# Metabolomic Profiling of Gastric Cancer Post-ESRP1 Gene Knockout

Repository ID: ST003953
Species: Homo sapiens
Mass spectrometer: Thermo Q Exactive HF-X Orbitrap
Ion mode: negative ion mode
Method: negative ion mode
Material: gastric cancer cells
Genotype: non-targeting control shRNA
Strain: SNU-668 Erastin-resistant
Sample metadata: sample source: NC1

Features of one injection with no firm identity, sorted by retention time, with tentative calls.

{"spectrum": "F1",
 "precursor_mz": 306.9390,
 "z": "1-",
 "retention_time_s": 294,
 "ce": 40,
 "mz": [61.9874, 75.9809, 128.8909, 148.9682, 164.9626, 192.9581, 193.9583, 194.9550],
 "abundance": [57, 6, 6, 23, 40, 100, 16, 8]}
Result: Likely inorganic or metal-containing ion.

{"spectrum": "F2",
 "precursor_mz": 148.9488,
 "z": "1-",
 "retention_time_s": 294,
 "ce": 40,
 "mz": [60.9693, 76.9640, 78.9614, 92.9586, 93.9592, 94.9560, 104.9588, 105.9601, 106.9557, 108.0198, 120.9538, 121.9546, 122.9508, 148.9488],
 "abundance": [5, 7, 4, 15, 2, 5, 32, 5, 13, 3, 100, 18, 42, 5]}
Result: Likely inorganic or metal-containing ion.

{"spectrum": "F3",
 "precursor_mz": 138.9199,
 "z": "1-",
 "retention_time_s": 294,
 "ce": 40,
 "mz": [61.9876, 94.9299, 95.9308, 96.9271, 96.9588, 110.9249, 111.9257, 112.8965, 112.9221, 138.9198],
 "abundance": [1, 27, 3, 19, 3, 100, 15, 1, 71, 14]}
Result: Likely inorganic or metal-containing ion.

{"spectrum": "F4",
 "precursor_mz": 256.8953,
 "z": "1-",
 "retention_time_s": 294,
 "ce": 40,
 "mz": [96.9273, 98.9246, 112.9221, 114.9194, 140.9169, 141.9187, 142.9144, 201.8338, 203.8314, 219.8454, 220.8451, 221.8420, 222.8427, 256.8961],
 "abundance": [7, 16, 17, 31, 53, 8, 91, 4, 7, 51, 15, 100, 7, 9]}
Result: Likely inorganic or metal-containing ion.

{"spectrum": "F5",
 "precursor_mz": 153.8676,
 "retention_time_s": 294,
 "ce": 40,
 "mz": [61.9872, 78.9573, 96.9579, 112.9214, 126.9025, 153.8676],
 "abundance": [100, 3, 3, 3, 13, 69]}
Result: Likely inorganic or metal-containing ion.

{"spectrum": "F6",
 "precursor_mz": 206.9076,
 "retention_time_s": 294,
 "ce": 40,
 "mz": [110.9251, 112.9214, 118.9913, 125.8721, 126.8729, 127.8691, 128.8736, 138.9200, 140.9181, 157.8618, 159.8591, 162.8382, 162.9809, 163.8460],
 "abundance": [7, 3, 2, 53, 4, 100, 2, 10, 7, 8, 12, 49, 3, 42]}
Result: Likely inorganic or metal-containing ion.

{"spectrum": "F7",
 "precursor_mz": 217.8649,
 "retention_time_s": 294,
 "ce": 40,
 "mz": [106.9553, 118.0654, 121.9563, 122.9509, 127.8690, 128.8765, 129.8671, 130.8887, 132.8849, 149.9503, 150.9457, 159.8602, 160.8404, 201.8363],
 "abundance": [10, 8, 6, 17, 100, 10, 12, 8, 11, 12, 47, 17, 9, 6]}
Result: Likely inorganic or metal-containing ion.

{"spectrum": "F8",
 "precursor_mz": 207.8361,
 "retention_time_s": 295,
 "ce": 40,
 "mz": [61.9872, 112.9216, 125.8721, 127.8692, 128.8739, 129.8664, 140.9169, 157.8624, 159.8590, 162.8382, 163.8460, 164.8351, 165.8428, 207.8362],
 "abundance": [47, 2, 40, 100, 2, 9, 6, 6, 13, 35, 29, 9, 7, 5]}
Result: Likely inorganic or metal-containing ion.

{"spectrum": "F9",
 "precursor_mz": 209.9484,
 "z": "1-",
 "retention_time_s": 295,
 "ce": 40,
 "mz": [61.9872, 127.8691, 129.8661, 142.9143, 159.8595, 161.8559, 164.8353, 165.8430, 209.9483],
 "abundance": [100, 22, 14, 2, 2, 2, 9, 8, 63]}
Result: Likely inorganic or metal-containing ion.

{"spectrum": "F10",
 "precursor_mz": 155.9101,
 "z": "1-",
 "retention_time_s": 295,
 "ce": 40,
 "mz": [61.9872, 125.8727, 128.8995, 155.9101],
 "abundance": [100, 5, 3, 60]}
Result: Likely inorganic or metal-containing ion.

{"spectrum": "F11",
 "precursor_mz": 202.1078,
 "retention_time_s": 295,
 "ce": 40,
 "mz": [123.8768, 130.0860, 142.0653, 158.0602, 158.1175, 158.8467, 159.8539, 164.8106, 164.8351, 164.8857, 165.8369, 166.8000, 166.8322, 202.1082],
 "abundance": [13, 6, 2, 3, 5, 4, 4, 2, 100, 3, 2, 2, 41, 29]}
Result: Tentative composition C9H16NO4-. The call may need more than this one scan. Much of the strong signal is not assigned to this ion. The spectrum may be mixed.

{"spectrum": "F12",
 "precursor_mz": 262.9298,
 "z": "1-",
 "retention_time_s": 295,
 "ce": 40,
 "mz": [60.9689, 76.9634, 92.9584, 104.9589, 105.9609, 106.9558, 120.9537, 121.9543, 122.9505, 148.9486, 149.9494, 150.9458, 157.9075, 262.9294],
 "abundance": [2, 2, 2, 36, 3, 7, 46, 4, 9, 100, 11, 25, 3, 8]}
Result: Likely inorganic or metal-containing ion.

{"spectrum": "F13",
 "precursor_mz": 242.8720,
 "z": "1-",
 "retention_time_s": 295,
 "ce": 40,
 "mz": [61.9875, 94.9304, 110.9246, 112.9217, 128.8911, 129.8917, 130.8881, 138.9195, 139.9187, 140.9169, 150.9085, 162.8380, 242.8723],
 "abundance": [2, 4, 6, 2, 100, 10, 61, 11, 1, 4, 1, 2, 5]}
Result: Likely inorganic or metal-containing ion.

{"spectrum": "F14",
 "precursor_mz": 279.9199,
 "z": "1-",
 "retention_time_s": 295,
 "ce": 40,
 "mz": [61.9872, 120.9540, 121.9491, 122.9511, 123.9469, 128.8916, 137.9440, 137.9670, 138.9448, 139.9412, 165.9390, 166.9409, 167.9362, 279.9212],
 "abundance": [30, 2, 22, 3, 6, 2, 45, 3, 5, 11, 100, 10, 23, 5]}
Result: Likely inorganic or metal-containing ion.

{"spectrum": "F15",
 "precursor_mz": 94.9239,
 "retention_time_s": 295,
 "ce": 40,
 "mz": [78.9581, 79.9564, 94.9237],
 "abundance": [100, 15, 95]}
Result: Likely inorganic or metal-containing ion. This scan alone may not settle the call.

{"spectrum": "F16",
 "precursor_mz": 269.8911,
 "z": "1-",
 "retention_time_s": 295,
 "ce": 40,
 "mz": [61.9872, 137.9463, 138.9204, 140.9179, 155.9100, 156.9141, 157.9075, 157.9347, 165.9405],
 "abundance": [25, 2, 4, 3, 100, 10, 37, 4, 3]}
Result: Likely inorganic or metal-containing ion.

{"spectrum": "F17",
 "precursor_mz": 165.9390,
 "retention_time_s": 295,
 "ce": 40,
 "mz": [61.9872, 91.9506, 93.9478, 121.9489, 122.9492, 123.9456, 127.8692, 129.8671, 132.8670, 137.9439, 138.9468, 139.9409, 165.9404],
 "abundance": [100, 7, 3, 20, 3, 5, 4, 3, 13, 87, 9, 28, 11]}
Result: Likely inorganic or metal-containing ion.

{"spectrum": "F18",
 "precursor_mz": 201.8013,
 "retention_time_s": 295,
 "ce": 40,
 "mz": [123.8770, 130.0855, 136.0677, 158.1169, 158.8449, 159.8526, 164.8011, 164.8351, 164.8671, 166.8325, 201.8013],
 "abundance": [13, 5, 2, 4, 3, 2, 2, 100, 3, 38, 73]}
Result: Likely inorganic or metal-containing ion.

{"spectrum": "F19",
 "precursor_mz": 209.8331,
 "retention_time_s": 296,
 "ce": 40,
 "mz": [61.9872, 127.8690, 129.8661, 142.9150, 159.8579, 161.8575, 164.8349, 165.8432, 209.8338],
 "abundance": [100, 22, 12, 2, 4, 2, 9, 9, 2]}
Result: Likely inorganic or metal-containing ion. The spectrum may be mixed.

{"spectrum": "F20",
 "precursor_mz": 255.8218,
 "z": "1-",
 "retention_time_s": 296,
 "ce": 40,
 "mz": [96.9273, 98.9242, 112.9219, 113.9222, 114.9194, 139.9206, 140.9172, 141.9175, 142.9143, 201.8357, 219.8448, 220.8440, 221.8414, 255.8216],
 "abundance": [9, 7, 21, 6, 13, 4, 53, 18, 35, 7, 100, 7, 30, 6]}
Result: Likely inorganic or metal-containing ion.

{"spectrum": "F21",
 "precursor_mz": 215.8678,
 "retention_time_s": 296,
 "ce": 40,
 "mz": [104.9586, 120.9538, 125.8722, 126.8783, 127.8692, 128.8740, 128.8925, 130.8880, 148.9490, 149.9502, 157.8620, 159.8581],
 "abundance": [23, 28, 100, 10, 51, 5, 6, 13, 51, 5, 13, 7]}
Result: Likely inorganic or metal-containing ion.

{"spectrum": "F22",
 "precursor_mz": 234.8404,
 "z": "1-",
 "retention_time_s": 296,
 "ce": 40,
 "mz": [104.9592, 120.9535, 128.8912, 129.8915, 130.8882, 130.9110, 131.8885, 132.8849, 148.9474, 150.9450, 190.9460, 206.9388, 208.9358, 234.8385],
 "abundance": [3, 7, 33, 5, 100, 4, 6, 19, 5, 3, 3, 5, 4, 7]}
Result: Likely inorganic or metal-containing ion.

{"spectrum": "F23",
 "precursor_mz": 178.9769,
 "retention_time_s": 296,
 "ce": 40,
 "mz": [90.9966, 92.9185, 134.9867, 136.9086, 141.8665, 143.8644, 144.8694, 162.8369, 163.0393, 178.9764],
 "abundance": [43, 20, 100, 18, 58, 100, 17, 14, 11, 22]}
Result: Likely inorganic or metal-containing ion.

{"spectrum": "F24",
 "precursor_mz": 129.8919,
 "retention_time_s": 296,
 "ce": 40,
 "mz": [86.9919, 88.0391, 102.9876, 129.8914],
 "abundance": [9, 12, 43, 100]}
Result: Likely inorganic or metal-containing ion. This scan alone may not settle the call. The spectrum may be mixed.

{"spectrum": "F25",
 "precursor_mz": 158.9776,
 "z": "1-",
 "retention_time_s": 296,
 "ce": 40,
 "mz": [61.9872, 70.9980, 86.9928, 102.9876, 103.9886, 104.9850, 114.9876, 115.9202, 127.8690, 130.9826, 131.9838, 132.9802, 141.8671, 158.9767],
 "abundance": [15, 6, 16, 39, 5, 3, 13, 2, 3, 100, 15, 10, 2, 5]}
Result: Neutral losses: CO to 130.9826, CO2 to 114.9876. Formula: undetermined. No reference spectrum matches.

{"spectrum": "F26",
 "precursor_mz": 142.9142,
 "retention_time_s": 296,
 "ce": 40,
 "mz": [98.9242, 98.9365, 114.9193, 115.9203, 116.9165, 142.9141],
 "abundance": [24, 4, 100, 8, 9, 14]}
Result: Likely inorganic or metal-containing ion.

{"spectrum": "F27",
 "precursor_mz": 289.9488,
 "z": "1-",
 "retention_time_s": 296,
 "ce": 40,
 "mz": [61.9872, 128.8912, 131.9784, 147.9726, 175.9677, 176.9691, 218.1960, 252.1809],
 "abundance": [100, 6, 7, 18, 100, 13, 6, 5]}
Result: Likely inorganic or metal-containing ion.

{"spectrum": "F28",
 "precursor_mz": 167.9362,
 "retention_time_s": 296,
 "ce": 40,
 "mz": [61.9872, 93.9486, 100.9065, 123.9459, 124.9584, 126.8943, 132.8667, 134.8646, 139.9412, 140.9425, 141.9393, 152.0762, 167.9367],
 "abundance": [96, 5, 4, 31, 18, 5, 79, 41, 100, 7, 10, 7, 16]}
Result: Likely inorganic or metal-containing ion.

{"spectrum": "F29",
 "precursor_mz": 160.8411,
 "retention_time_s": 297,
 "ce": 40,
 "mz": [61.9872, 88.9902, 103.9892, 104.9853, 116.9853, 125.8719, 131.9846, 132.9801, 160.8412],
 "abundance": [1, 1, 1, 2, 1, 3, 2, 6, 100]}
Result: Likely inorganic or metal-containing ion.
